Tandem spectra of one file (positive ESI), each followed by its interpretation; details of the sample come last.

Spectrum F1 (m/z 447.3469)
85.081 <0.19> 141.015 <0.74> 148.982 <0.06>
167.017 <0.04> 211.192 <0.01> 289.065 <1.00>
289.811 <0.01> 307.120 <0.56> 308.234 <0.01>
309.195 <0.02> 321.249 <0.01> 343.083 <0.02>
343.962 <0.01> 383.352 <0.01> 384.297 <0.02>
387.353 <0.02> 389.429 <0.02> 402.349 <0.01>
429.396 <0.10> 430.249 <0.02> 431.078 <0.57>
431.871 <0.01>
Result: Best ion formula, uncertain: C28H47O4+. Another ion of the same compound would help confirm this. Some main peaks are unassigned, so the spectrum may be mixed. Eluted at 39.4 min.

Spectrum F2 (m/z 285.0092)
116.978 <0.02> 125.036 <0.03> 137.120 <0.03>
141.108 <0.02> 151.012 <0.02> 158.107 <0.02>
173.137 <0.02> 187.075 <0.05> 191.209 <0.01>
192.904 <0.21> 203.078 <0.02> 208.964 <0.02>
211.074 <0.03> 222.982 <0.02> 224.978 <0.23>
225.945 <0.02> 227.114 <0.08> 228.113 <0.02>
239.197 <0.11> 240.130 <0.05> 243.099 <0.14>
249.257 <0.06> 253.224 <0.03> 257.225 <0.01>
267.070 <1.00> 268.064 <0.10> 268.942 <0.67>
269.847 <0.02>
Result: Reads as inorganic or metal-containing ion. This scan alone may not settle the call. Confidence 0.78. Eluted at 39.2 min.

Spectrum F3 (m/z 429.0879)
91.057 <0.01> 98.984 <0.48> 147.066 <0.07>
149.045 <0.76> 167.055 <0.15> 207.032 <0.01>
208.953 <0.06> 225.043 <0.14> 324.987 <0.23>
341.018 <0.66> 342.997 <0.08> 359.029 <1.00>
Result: Reads as siloxane background ion. Confidence 0.95. Eluted at 39.2 min.

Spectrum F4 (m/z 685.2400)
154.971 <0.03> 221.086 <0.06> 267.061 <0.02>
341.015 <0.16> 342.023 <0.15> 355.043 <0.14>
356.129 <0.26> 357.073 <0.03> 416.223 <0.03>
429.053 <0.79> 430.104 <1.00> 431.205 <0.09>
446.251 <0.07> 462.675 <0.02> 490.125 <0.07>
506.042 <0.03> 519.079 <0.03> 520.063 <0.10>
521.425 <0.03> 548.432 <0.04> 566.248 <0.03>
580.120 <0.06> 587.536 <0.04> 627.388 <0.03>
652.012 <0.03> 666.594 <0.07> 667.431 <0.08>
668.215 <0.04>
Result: Formula candidates: C25H41N4O18+ (score 0.56, explains 69%). The first would be C25H40N4O18 as [M+H]+. Under C25H41N4O18+: main product ions: 668.215 C25H38N3O18+, 430.104 C10H24NO17+, 429.053 C13H17O16+. Eluted at 38.9 min.

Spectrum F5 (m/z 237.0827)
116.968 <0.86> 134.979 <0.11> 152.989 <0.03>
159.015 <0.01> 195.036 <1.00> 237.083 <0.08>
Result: Reads as calcium adduct ion (CaC8H21O3S+). Confidence 0.93. Eluted at 38.7 min.

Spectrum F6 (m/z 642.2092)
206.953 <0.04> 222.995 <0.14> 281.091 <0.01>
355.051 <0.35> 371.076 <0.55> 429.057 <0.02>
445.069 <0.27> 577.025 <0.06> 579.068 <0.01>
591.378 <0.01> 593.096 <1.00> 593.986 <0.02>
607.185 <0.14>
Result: Reads as siloxane background ion. This scan alone may not settle the call. Confidence 0.93. Eluted at 38.8 min.

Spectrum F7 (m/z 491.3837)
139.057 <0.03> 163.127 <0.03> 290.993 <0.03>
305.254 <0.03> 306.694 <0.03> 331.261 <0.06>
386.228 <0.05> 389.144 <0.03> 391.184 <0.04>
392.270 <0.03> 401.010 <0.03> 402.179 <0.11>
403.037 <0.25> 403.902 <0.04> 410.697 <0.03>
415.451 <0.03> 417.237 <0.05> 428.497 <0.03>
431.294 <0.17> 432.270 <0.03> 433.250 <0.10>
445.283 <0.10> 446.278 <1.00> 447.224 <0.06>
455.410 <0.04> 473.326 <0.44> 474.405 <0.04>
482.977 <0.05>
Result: Best ion formula, uncertain: C29H51N2O4+. This scan alone may not settle the call. Some main peaks are unassigned, so the spectrum may be mixed. Eluted at 38.4 min.

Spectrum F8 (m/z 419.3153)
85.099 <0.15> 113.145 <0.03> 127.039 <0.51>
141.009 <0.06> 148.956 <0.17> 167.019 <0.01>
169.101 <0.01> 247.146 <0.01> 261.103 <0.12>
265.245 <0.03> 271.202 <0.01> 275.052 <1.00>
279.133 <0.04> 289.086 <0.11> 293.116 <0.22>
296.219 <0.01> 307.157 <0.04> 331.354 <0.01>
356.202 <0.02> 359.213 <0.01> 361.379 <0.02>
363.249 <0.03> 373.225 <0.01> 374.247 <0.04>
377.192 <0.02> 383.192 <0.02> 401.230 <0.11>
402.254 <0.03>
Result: Best ion formula, uncertain: C26H43O4+. Some main peaks are unassigned, so the spectrum may be mixed. Eluted at 38.7 min.

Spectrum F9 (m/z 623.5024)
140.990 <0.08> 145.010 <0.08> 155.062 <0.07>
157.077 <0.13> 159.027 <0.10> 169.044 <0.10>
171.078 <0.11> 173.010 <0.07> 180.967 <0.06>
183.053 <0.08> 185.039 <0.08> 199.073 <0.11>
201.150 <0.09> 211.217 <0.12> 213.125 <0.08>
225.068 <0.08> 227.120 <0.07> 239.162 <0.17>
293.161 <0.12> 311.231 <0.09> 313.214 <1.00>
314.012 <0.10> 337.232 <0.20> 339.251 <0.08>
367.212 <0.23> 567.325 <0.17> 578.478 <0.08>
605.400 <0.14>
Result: The ion is C41H67O4+. This scan alone may not settle the call. Eluted at 38.4 min.

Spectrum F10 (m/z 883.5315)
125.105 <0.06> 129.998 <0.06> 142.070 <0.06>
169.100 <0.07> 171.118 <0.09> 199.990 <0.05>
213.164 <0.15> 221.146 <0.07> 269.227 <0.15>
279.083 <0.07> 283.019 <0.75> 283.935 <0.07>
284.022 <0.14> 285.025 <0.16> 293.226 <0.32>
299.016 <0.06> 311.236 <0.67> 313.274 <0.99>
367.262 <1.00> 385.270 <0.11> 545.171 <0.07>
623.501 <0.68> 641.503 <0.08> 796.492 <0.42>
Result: Probably PI 38:6, C47H79O13P, as [M+H]+. Confidence 0.89. Eluted at 39.5 min.
Peak formulas, by exact mass: 213.164 = C16H21+; 269.227 = C20H29+; 279.083 = C7H20O9P+; 293.226 = C22H29+; 299.016 = C8H12O10P+; 311.236 = C22H31O+; 313.274 = C19H37O3+; 385.270 = C18H42O6P+; 623.501 = C34H72O7P+; 641.503 = C41H70O3P+; 796.492 = C43H73O11P+•

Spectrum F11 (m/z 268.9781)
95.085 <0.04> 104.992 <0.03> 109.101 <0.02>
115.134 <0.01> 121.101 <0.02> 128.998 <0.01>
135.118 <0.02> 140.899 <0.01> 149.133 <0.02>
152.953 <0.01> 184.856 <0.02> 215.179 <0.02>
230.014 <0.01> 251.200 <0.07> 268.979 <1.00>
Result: No annotation. Eluted at 39.0 min.

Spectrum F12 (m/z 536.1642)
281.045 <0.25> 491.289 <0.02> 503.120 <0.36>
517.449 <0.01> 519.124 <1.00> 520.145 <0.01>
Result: Reads as siloxane background ion. This scan alone may not settle the call. Confidence 0.93. Eluted at 39.6 min.

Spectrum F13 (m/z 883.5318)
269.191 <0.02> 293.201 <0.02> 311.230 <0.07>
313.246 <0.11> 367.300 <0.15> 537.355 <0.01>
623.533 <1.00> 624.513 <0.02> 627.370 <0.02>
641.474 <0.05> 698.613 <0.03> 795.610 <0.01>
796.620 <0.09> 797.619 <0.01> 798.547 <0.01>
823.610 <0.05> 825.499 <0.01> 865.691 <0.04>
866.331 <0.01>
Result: Probably PI 38:6, C47H79O13P, as [M+H]+. This scan alone may not settle the call. Confidence 0.90. Eluted at 38.5 min.
Peak formulas, by exact mass: 367.300 = C26H39O+; 641.474 = C33H70O9P+

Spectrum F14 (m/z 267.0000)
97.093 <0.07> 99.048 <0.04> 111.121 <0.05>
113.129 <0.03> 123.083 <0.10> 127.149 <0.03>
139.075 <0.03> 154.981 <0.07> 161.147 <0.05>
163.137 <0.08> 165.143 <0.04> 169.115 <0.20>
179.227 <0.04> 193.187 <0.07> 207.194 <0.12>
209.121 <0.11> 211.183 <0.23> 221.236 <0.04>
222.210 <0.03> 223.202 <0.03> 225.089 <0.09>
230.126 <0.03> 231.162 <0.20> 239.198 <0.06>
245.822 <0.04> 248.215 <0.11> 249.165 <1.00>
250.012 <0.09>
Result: Reads as inorganic or metal-containing ion. This scan alone may not settle the call. Confidence 0.65. Eluted at 39.0 min.

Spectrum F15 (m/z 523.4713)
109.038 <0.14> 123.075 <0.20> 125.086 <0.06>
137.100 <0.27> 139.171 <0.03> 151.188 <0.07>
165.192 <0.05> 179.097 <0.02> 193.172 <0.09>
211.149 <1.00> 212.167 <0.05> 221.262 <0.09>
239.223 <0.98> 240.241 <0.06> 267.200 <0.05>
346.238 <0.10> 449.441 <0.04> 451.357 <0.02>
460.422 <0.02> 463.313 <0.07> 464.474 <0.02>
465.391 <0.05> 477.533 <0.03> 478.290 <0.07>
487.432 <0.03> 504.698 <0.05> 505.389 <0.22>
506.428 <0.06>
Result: The ion is C33H63O4+. This scan alone may not settle the call. Eluted at 38.7 min.

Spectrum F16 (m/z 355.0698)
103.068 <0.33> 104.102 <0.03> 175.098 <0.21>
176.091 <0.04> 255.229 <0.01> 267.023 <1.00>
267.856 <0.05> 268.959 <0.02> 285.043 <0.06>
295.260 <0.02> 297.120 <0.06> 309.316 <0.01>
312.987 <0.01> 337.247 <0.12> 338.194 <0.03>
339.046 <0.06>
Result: Reads as siloxane background ion. This scan alone may not settle the call. Confidence 0.93. Eluted at 39.3 min.

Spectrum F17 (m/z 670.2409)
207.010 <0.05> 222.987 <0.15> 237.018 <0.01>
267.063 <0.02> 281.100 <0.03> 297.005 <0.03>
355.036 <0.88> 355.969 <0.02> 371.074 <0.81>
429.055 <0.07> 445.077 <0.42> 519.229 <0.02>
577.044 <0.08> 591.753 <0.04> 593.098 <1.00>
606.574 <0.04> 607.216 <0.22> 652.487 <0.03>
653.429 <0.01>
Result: Reads as siloxane background ion. This scan alone may not settle the call. Confidence 0.93. Eluted at 38.7 min.

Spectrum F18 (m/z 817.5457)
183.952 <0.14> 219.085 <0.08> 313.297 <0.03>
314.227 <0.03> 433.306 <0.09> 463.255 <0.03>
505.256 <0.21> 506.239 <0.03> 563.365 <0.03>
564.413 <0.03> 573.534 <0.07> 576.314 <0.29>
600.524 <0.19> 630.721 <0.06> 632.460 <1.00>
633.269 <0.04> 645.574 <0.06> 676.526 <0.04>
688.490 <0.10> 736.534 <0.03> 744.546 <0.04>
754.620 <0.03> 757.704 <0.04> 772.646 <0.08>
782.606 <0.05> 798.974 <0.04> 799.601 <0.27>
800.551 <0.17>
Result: Best ion formula, uncertain: C48H73N4O7+. Another ion of the same compound would help confirm this. Confidence 0.58. Eluted at 38.4 min.
Peak formulas, by exact mass: 219.085 = C9H15O6+; 433.306 = C25H41N2O4+; 505.256 = C29H35N3O5+•; 600.524 = C41H66N3+; 632.460 = C45H60O2+•; 688.490 = C39H66N3O7+

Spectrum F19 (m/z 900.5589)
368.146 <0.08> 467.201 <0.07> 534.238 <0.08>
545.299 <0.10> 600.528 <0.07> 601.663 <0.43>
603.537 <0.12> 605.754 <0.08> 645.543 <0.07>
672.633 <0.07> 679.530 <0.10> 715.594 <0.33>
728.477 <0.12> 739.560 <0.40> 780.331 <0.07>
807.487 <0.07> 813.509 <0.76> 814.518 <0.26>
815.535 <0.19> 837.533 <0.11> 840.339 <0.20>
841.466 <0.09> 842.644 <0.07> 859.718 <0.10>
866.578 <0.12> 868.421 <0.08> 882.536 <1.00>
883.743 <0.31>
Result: Best ion formula, uncertain: C47H83NO13P+. Another ion of the same compound would help confirm this. Eluted at 39.4 min.

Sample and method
Organism: Mus musculus
Instrument: LTQ Orbitrap Velos
Material: lung
Time: 2 days
Method: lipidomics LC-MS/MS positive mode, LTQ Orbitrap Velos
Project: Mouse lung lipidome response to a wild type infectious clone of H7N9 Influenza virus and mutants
